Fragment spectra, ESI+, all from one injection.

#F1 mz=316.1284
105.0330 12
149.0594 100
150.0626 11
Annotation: Candidate ion formulas, none certain: C16H18N3O4+ (score 0.75, explains 100%). If right, neutral C16H17N3O4, [M+H]+. Assuming C16H18N3O4+: assigned ions: 149.0594 C9H9O2+, 105.0330 C7H5O+. Elutes at 83 s.

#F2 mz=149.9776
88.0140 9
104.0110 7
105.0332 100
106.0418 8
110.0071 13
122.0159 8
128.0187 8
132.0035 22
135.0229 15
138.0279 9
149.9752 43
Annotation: Ion formula probably C4H5ClNOS+. Elutes at 90 s.

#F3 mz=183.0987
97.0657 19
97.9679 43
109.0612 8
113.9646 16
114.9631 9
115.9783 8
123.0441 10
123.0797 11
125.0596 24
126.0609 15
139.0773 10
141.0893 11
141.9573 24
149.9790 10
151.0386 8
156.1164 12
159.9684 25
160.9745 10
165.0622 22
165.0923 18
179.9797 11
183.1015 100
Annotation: By mass alone: 125.0596 C7H9O2+, 123.0441 C7H7O2+. Elutes at 98 s.

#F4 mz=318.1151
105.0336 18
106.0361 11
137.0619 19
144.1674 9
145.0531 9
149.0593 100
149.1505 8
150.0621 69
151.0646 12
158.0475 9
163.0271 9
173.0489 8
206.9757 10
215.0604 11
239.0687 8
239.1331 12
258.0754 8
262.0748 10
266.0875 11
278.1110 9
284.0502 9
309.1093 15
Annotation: No annotation. Elutes at 161 s.

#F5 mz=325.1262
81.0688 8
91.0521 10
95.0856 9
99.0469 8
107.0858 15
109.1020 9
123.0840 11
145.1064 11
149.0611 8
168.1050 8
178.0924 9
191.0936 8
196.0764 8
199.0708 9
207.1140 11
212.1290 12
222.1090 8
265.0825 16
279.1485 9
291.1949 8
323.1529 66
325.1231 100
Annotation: By mass alone: 107.0858 C8H11+, 95.0856 C7H11+. Elutes at 199 s.

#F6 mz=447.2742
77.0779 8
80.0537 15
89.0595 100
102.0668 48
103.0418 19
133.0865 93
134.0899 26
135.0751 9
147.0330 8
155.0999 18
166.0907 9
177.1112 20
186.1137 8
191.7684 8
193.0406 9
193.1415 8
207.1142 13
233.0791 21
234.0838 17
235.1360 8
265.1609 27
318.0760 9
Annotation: Ion formula probably C26H39O6+. A better scan would help confirm this. Confidence 0.76. Elutes at 213 s.

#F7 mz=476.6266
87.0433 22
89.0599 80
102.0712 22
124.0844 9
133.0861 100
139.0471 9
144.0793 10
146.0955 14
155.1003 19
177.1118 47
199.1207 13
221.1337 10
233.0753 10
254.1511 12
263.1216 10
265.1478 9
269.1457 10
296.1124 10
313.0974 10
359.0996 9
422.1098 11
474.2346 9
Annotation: By mass alone: 146.0955 C10H12N+, 133.0861 C6H13O3+, 89.0599 C4H9O2+, 87.0433 C4H7O2+. Elutes at 217 s.

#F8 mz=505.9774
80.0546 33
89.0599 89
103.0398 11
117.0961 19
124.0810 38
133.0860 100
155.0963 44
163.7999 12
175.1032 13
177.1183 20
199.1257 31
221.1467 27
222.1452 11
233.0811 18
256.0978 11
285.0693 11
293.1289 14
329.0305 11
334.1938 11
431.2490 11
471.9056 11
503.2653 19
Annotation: By mass alone: 133.0860 C6H13O3+, 89.0599 C4H9O2+. Elutes at 220 s.

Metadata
Organism or sample type: Homo sapiens
MS platform: maXis
Study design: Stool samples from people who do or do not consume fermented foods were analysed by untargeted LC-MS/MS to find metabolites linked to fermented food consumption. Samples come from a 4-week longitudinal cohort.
Material: feces
Title: Danone fermentation study
